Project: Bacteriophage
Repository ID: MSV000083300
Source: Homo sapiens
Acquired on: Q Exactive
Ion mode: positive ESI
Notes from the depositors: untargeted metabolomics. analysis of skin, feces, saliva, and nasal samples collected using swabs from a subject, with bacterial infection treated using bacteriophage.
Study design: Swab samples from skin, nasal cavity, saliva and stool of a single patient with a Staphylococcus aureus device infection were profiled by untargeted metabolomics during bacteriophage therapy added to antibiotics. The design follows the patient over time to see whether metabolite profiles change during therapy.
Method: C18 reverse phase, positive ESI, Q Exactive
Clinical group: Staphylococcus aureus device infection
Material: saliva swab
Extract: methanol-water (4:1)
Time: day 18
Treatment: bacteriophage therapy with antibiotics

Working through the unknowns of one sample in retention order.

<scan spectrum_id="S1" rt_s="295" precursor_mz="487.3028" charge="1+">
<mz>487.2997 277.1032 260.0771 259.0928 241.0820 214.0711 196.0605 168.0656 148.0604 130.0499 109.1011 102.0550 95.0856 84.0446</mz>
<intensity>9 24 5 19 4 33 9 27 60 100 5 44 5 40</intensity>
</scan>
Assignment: By mass alone: 168.0656 C8H10NO3+, 148.0604 C5H10NO4+, 130.0499 C5H8NO3+, 102.0550 C4H8NO2+, 84.0446 C4H6NO+. Formula: undetermined. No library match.

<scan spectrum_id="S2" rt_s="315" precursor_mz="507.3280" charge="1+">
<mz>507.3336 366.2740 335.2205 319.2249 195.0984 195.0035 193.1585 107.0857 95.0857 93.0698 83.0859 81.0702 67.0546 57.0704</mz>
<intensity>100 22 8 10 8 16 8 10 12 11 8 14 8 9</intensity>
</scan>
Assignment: By mass alone: 107.0857 C8H11+, 95.0857 C7H11+, 93.0698 C7H9+, 83.0859 C6H11+, 81.0702 C6H9+, 67.0546 C5H7+, 57.0704 C4H9+. Formula: undetermined. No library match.

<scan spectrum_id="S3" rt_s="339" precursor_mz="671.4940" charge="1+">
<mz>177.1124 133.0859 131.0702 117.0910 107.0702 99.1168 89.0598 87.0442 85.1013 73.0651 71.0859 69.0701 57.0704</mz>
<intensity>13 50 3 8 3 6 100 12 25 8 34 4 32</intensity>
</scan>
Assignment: Tentatively CCCCCCCCCCCCOCCOCCOCCOCCOCCOCCOCCOCCOCCOCCOCCO or a related isomer (C34H70O12, [M+H]+). (p = 0.52).
Ranked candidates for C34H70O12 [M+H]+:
- 0.52 CCCCCCCCCCCCOCCOCCOCCOCCOCCOCCOCCOCCOCCOCCOCCO
- 0.48 other
Peak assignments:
- 177.1124 C8H17O4+
- 133.0859 C6H13O3+
- 117.0910 C6H13O2+
- 99.1168 C7H15+
- 89.0598 C4H9O2+
- 87.0442 C4H7O2+
- 85.1013 C6H13+
- 73.0651 C4H9O+
- 71.0859 C5H11+
- 57.0704 C4H9+

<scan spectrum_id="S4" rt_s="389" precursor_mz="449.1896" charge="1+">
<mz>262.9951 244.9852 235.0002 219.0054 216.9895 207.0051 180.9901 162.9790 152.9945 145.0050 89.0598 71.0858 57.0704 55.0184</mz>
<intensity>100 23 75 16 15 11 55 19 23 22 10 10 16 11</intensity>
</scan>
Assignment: By mass alone: 89.0598 C4H9O2+, 71.0858 C5H11+, 57.0704 C4H9+, 55.0184 C3H3O+. Formula: undetermined. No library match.

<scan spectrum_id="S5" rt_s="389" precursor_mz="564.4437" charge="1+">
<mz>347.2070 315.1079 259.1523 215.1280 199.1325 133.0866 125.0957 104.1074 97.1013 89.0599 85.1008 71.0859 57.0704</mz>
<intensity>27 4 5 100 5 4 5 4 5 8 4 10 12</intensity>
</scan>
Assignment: By mass alone: 89.0599 C4H9O2+, 71.0859 C5H11+, 57.0704 C4H9+. Formula: undetermined. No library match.

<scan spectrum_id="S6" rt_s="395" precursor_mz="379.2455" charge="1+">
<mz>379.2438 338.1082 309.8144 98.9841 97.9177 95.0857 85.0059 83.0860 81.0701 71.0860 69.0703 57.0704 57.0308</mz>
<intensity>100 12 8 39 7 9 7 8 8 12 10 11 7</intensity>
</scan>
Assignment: Ion formula probably C20H36NaO5+. This ion alone may not settle the call. (p = 0.82).
Peak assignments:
- 379.2438 C20H36NaO5+ (precursor)
- 95.0857 C7H11+
- 83.0860 C6H11+
- 81.0701 C6H9+
- 71.0860 C5H11+
- 69.0703 C5H9+
- 57.0704 C4H9+

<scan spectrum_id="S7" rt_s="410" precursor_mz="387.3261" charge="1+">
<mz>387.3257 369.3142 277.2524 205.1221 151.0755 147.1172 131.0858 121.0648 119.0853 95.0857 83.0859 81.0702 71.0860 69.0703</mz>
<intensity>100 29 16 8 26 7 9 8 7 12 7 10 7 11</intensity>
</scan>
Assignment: The ion is C26H43O2+. (p = 0.97).
Peak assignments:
- 387.3257 C26H43O2+ (precursor)
- 277.2524 C19H33O+
- 205.1221 C13H17O2+
- 151.0755 C9H11O2+
- 147.1172 C11H15+
- 131.0858 C10H11+
- 121.0648 C8H9O+
- 119.0853 C9H11+
- 95.0857 C7H11+
- 83.0859 C6H11+
- 81.0702 C6H9+
- 71.0860 C5H11+
- 69.0703 C5H9+

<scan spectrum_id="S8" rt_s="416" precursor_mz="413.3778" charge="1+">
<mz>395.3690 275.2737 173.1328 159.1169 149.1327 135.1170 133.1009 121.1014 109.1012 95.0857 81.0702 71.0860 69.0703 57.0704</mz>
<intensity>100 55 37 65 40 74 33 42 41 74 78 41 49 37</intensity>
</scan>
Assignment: By mass alone: 173.1328 C13H17+, 159.1169 C12H15+, 149.1327 C11H17+, 135.1170 C10H15+, 133.1009 C10H13+, 121.1014 C9H13+, 109.1012 C8H13+, 95.0857 C7H11+, 81.0702 C6H9+, 71.0860 C5H11+, 69.0703 C5H9+, 57.0704 C4H9+. Formula: undetermined. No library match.

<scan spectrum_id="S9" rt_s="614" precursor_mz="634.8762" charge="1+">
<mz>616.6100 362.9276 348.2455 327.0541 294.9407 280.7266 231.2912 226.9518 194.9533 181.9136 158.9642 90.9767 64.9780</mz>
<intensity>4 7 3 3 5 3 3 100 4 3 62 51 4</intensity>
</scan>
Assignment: Likely inorganic or metal-containing ion. (p = 0.80)
